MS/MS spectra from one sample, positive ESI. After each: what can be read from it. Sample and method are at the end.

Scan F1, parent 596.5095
50-100%: 89.060 | 20-50%: 57.070 [C4H9+], 71.086 [C5H11+], 133.086 | 5-20%: 73.065 [C4H9O+], 83.086 [C6H11+], 85.101 [C6H13+], 97.101 [C7H13+], 111.117 [C8H15+], 177.112, 327.201 [C14H31O8+] | 0-5%: 69.070 [C5H9+], 87.044 [C4H7O2+], 99.117, 107.070, 117.091 [C6H13O2+], 221.138, 239.149, 341.342, 447.346, 579.485
Interpretation: Tentatively CCCCCCCCCCCCCCCCCCOCCOCCOCCOCCOCCOCCOCCO or a related isomer (C32H66O8, [M+NH4]+). Retention time: 9.0 min.
Possible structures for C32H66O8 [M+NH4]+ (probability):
CCCCCCCCCCCCCCCCCCOCCOCCOCCOCCOCCOCCOCCO 0.51
not listed 0.49

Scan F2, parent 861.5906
50-100%: 89.060 [C4H9O2+], 861.590 [C44H86NaO14+ (precursor)] | 20-50%: 59.050 [C3H7O+], 81.070 [C6H9+], 87.044 [C4H7O2+], 93.070 [C7H9+], 133.086 | 5-20%: 57.070 [C4H9+], 71.086 [C5H11+], 73.065 [C4H9O+], 79.054 [C6H7+], 91.054 [C7H7+], 95.085 [C7H11+], 105.070 [C8H9+], 109.101 [C8H13+], 121.102 [C9H13+], 131.085 [C10H11+], 133.101, 133.912, 166.090, 447.342 [C26H48NaO4+], 725.834
Interpretation: Ion formula probably C44H86NaO14+. This scan alone may not settle the call. Retention time: 8.9 min.
Possible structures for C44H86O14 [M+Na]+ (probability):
CCCCCCCCCCCC(=O)OCCOCCOCCOCCOCCOCCOCCOCCOCCOCCOCCOC(=O)CCCCCCCCC 0.24
not listed 0.76

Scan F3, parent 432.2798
50-100%: 89.060 [C4H9O2+ (*CCOCCO)], 133.086 | 5-20%: 87.044 [C4H7O2+], 177.112 [C8H17O4+ (*CCOCCOCCOCCO)], 415.254 [C18H39O10+ loss of NH3] | 0-5%: 57.070, 81.006, 81.070, 96.078, 167.070, 221.139, 280.745
Interpretation: Likely Nonaethylene glycol, OCCOCCOCCOCCOCCOCCOCCOCCOCCO (C18H38O10, [M+NH4]+). Likely class: Organooxygen compounds. Retention time: 9.1 min.
Possible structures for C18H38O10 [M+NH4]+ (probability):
Nonaethylene glycol, OCCOCCOCCOCCOCCOCCOCCOCCOCCO 0.88
not listed 0.12

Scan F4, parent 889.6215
50-100%: 889.623 [C46H90NaO14+ (precursor)] | 5-20%: 59.050 [C3H7O+], 81.070 [C6H9+], 89.060 [C4H9O2+], 95.085 [C7H11+], 133.086, 227.201 [C14H27O2+], 228.204, 689.440 | 0-5%: 58.925, 67.055 [C5H7+], 69.963, 77.009, 79.882, 117.091 [C6H13O2+], 121.064 [C8H9O+], 140.907, 229.208, 391.393 [C27H51O+], 437.213
Interpretation: Tentatively CCCCCCCCCCCC(=O)OCCOCCOCCOCCOCCOCCOCCOCCOCCOCCOCCOC(=O)CCCCCCCCCCC or a related isomer (C46H90O14, [M+Na]+). Retention time: 9.2 min.
Possible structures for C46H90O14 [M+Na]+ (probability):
CCCCCCCCCCCC(=O)OCCOCCOCCOCCOCCOCCOCCOCCOCCOCCOCCOC(=O)CCCCCCCCCCC 0.51
not listed 0.49

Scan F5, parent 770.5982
50-100%: 339.326 [C22H43O2+] | 20-50%: 89.060 [C4H9O2+] | 5-20%: 59.050 [C3H7O+], 133.086, 340.329 | 0-5%: 71.086, 87.044, 177.113 [C8H17O4+]
Interpretation: Likely formula C40H80O12 ([M+NH4]+, ion C40H84NO12+). Retention time: 9.1 min.
Possible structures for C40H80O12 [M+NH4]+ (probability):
CCCCCCCCCCCCCCCCCCCC(=O)OCCOCCOCCOCCOCCOCCOCCOCCOCCOCCO (in silico) 0.14
CCCCCCCCC=CCCCCCCCCOCCOCCOCCOCCOCCOCCOCCOCCOCCOCCOCCO (in silico) 0.03
not listed 0.83

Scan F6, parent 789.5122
50-100%: 59.050 [C3H7O+], 89.060 [C4H9O2+] | 20-50%: 57.070 [C4H9+], 71.086 [C5H11+], 87.044 [C4H7O2+], 133.086, 789.513 [C40H78KO12+ (precursor)] | 5-20%: 57.034 [C3H5O+], 81.070 [C6H9+], 85.101 [C6H13+], 91.054 [C7H7+], 93.070 [C7H9+], 95.085 [C7H11+], 109.101 [C8H13+], 115.075 [C6H11O2+], 117.091 [C6H13O2+], 121.101 [C9H13+], 184.073 [C9H12O4+•], 224.945, 364.359, 463.742
Interpretation: Tentatively CCCCCCCCCCCC(=O)OCCOCCOCCOCCOCCOCCOCCOCCOCCOC(=O)CCCCCCCCC or a related isomer (C40H78O12, [M+K]+). This ion alone may not settle the call. Retention time: 9.0 min.

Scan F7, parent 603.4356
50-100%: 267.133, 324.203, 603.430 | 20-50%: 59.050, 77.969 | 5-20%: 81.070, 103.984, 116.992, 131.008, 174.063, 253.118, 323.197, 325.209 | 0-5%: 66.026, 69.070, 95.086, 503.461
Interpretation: Ranked ion formulas (unconfirmed): C35H59N2O6+ 0.43. Small ions: 81.070 C6H9+, 59.050 C3H7O+. Retention time: 9.3 min.

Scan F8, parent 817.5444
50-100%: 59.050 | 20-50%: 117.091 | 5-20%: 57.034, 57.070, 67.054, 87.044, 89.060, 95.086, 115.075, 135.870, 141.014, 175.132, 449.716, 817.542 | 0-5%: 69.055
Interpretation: Small ions: 115.075 C6H11O2+, 95.086 C7H11+, 89.060 C4H9O2+, 87.044 C4H7O2+, 67.054 C5H7+, 59.050 C3H7O+, 57.070 C4H9+, 57.034 C3H5O+. Retention time: 9.4 min.

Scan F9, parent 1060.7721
50-100%: 227.201 [C14H27O2+] | 20-50%: 199.169 [C12H23O2+], 255.231 [C16H31O2+] | 5-20%: 81.070 [C6H9+], 89.060 [C4H9O2+], 133.086 | 0-5%: 57.070 [C4H9+], 59.050, 67.055 [C5H7+], 69.070, 71.086, 85.101, 91.054, 93.070 [C7H9+], 95.086 [C7H11+], 105.070, 117.092, 121.101 [C9H13+], 171.138, 228.205, 264.035, 283.263
Interpretation: Likely formula C54H106O18 ([M+NH4]+, ion C54H110NO18+). Retention time: 9.2 min.
Possible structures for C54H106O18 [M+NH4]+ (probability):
CCCCCCCCCCCC(=O)OCCOCCOCCOCCOCCOCCOCCOCCOCCOCCOCCOCCOCCOCCOCCOC(=O)CCCCCCCCCCC (in silico) 0.12
CCCCCCCCCCCCCC(=O)OCCOCCOCCOCCOCCOCCOCCOCCOCCOCCOCCOCCOCCOCCOCCOC(=O)CCCCCCCCC (in silico) 0.05
not listed 0.83

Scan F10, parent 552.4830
50-100%: 89.060 | 20-50%: 57.070 [C4H9+], 71.086 [C5H11+], 133.086 | 5-20%: 73.065 [C4H9O+], 85.101 [C6H13+], 97.101 [C7H13+], 177.113, 283.174 [C12H27O7+], 535.456 [C30H63O7+ loss of NH3] | 0-5%: 69.070, 83.086 [C6H11+], 111.117 [C8H15+], 117.091, 312.298, 447.346
Interpretation: Tentatively CCCCCCCCCCCCCCCCCCOCCOCCOCCOCCOCCOCCO or a related isomer (C30H62O7, [M+NH4]+). Likely class: Organooxygen compounds. Retention time: 9.0 min.
Possible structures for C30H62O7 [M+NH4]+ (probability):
CCCCCCCCCCCCCCCCCCOCCOCCOCCOCCOCCOCCO 0.67
not listed 0.33

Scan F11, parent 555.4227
50-100%: 59.050 [C3H7O+], 555.423 [C30H60NaO7+ (precursor)] | 5-20%: 117.091 [C6H13O2+], 239.884 | 0-5%: 57.034 [C3H5O+], 95.085 [C7H11+]
Interpretation: Likely formula C30H60O7 ([M+Na]+, ion C30H60NaO7+). This ion alone may not settle the call. Retention time: 9.2 min.

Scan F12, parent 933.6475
50-100%: 933.648 [C48H94NaO15+ (precursor)] | 5-20%: 59.050 [C3H7O+], 89.060 [C4H9O2+], 227.200 [C14H27O2+], 228.204, 229.207 | 0-5%: 67.054 [C5H7+], 81.070 [C6H9+], 85.102 [C6H13+], 87.044 [C4H7O2+], 95.086 [C7H11+], 105.070 [C8H9+], 107.086 [C8H11+], 115.074 [C6H11O2+], 121.101 [C9H13+], 133.086, 145.101 [C11H13+], 257.055, 396.083, 461.886, 733.473 [C36H70NaO13+], 766.598 [C45H82O9+•]
Interpretation: Ion formula probably C48H94NaO15+. This scan alone may not settle the call. Retention time: 9.2 min.

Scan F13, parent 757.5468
50-100%: 757.545 [C40H78NaO11+ (precursor)] | 20-50%: 59.050 [C3H7O+] | 5-20%: 57.034 [C3H5O+], 89.060, 133.086 | 0-5%: 73.065 [C4H9O+], 81.070 [C6H9+], 83.027, 99.081 [C6H11O+], 115.075 [C6H11O2+], 229.208, 316.659, 424.311, 505.768
Interpretation: Likely formula C40H78O11 ([M+Na]+, ion C40H78NaO11+). This ion alone may not settle the call. Retention time: 9.3 min.

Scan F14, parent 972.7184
50-100%: 171.138 [C10H19O2+], 283.263 [C18H35O2+] | 20-50%: 59.050 [C3H7O+], 89.060 [C4H9O2+], 227.201 [C14H27O2+] | 5-20%: 57.070 [C4H9+], 67.055 [C5H7+], 81.070 [C6H9+], 87.044 [C4H7O2+], 93.070 [C7H9+], 117.090 [C6H13O2+], 121.102 [C9H13+], 133.086, 210.154, 268.729, 388.107 [C12H22NO13+], 612.790, 871.841 | 0-5%: 91.054 [C7H7+], 95.086 [C7H11+]
Interpretation: Likely formula C50H98O16 ([M+NH4]+, ion C50H102NO16+). This scan alone may not settle the call. Retention time: 9.3 min.
Possible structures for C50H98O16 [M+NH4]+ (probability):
CCCCCCCCCCCC(=O)OCCOCCOCCOCCOCCOCCOCCOCCOCCOCCOCCOCCOCCOC(=O)CCCCCCCCCCC 0.30
CCCCCCCCCCCCCC(=O)OCCOCCOCCOCCOCCOCCOCCOCCOCCOCCOCCOCCOCCOC(=O)CCCCCCCCC (in silico) 0.06
not listed 0.64

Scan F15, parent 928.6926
50-100%: 227.201 [C14H27O2+] | 20-50%: 199.169 [C12H23O2+], 255.232 [C16H31O2+] | 5-20%: 171.138 [C10H19O2+], 228.204, 283.263 [C18H35O2+] | 0-5%: 57.070, 59.050, 71.086, 89.060, 95.086
Interpretation: Tentatively CCCCCCCCCCCC(=O)OCCOCCOCCOCCOCCOCCOCCOCCOCCOCCOCCOCCOC(=O)CCCCCCCCCCC or a related isomer (C48H94O15, [M+NH4]+). Likely class: Glycerolipids. Retention time: 9.3 min.
Possible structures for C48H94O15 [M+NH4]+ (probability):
CCCCCCCCCCCC(=O)OCCOCCOCCOCCOCCOCCOCCOCCOCCOCCOCCOCCOC(=O)CCCCCCCCCCC 0.54
CCCCCCCCCCCCCC(=O)OCCOCCOCCOCCOCCOCCOCCOCCOCCOCCOCCOCCOC(=O)CCCCCCCCC (in silico) 0.05
not listed 0.41

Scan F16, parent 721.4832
50-100%: 59.050 [C3H7O+], 721.490 [C39H70NaO10+ (precursor)] | 20-50%: 67.055 [C5H7+], 73.065 [C4H9O+], 81.070 [C6H9+], 95.086 [C7H11+], 117.091 [C6H13O2+], 601.442 [C35H62NaO6+], 661.473 | 5-20%: 57.034 [C3H5O+], 57.070 [C4H9+], 69.070 [C5H9+], 71.086 [C5H11+], 79.055 [C6H7+], 83.086 [C6H11+], 89.060, 109.101 [C8H13+], 131.107 [C7H15O2+], 133.086, 135.117 [C10H15+], 149.132 [C11H17+], 541.425 [C33H58NaO4+]
Interpretation: Likely formula C39H70O10 ([M+Na]+, ion C39H70NaO10+). Retention time: 9.1 min.

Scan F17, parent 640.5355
50-100%: 89.060, 133.086 | 20-50%: 57.070 [C4H9+], 71.086 [C5H11+] | 5-20%: 73.065 [C4H9O+], 83.086 [C6H11+], 85.101 [C6H13+], 87.044 [C4H7O2+], 97.101 [C7H13+], 117.091 [C6H13O2+], 177.112 | 0-5%: 59.050, 69.070 [C5H9+], 99.117, 107.071, 111.117 [C8H15+], 221.138, 341.341, 371.229, 447.347
Interpretation: Tentatively CCCCCCCCCCCCCCCCCCOCCOCCOCCOCCOCCOCCOCCOCCO or a related isomer (C34H70O9, [M+NH4]+). Likely class: Organooxygen compounds. Retention time: 8.9 min.
Possible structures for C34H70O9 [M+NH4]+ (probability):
CCCCCCCCCCCCCCCCCCOCCOCCOCCOCCOCCOCCOCCOCCO 0.62
not listed 0.38

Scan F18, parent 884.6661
50-100%: 227.201 [C14H27O2+] | 20-50%: 199.169 [C12H23O2+] | 5-20%: 171.138 [C10H19O2+], 228.204, 255.232 [C16H31O2+], 283.263 [C18H35O2+] | 0-5%: 57.070, 89.060
Interpretation: Likely formula C46H90O14 ([M+NH4]+, ion C46H94NO14+). Retention time: 9.3 min.
Possible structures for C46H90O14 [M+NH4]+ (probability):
CCCCCCCCCCCC(=O)OCCOCCOCCOCCOCCOCCOCCOCCOCCOCCOCCOC(=O)CCCCCCCCCCC 0.30
CCCCCCCCCCCCCC(=O)OCCOCCOCCOCCOCCOCCOCCOCCOCCOCCOCCOC(=O)CCCCCCCCC (in silico) 0.08
not listed 0.62

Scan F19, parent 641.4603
50-100%: 89.060 | 20-50%: 57.070 [C4H9+], 71.086 [C5H11+], 133.086, 641.460 [C34H66NaO9+ (precursor)] | 5-20%: 73.065 [C4H9O+], 85.101 [C6H13+], 90.063, 97.101 [C7H13+], 117.091 [C6H13O2+], 177.112 | 0-5%: 59.050, 69.070 [C5H9+], 83.086 [C6H11+], 87.044 [C4H7O2+], 99.117, 107.070, 111.117, 134.089, 221.139, 371.227, 447.346
Interpretation: Likely formula C34H66O9 ([M+Na]+, ion C34H66NaO9+). This ion alone may not settle the call. Retention time: 8.9 min.

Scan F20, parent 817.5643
50-100%: 59.050 [C3H7O+], 817.565 [C42H82NaO13+ (precursor)] | 20-50%: 89.060 [C4H9O2+], 133.086 | 5-20%: 57.034 [C3H5O+], 57.070 [C4H9+], 67.054 [C5H7+], 69.070 [C5H9+], 71.086 [C5H11+], 79.054 [C6H7+], 81.070 [C6H9+], 95.085 [C7H11+], 105.070 [C8H9+], 109.101 [C8H13+], 115.075 [C6H11O2+], 117.091 [C6H13O2+], 121.101 [C9H13+], 131.070 [C6H11O3+], 177.112 [C8H17O4+], 184.074, 400.087, 407.256
Interpretation: Tentatively CCCCCCCCCCCC(=O)OCCOCCOCCOCCOCCOCCOCCOCCOCCOCCOC(=O)CCCCCCCCC or a related isomer (C42H82O13, [M+Na]+). This scan alone may not settle the call. Retention time: 9.0 min.
Possible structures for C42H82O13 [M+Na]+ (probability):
CCCCCCCCCCCC(=O)OCCOCCOCCOCCOCCOCCOCCOCCOCCOCCOC(=O)CCCCCCCCC 0.58
not listed 0.42

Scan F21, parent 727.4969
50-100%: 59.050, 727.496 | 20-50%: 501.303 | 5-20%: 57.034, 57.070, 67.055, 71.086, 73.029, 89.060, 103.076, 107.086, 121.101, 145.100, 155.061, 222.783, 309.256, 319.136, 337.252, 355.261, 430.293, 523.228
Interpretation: Small ions: 145.100 C11H13+, 121.101 C9H13+, 107.086 C8H11+, 103.076 C5H11O2+, 89.060 C4H9O2+, 73.029 C3H5O2+, 71.086 C5H11+, 67.055 C5H7+, 59.050 C3H7O+, 57.070 C4H9+, 57.034 C3H5O+. Retention time: 9.3 min.

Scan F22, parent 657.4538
50-100%: 657.456 [C36H65O10+ (precursor)] | 5-20%: 59.050 [C3H7O+], 71.086 [C5H11+], 89.060 | 0-5%: 57.034 [C3H5O+], 57.070 [C4H9+], 60.053, 69.071 [C5H9+], 85.101 [C6H13+], 94.958, 117.091 [C6H13O2+], 118.133, 133.087, 155.154, 171.063, 237.222 [C16H29O+], 331.209, 363.163 [C16H27O9+], 373.183, 571.419 [C32H59O8+ loss of C4H6O2]
Interpretation: Ion formula probably C36H65O10+. The call may need more than this one scan. Retention time: 9.0 min.

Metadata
Sample origin: Homo sapiens
MS platform: Q Exactive
Study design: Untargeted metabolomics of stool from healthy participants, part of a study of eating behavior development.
Material: stool
Method: C18 RP-UHPLC, Q Exactive, positive mode
Clinical group: healthy
Extract: ethanol-water (9:1)
Dataset: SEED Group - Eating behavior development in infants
